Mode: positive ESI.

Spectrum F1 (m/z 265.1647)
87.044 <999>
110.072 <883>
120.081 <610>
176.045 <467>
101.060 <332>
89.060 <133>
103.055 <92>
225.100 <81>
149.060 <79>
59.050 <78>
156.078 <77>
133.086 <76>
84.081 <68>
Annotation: By mass alone: 133.086 C6H13O3+, 120.081 C8H10N+, 110.072 C5H8N3+, 101.060 C5H9O2+, 89.060 C4H9O2+, 87.044 C4H7O2+, 84.081 C5H10N+, 59.050 C3H7O+. Possible markers: 120.081 (phenylalanine immonium), 110.072 (histidine immonium). No confident formula. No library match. tR 2.9 min.

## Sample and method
Sample origin: Homo sapiens
Acquired on: Q Exactive
Extract: 80% methanol
Time: 16:00 h
Material: saliva
Data set: SEED - Saliva Dataset
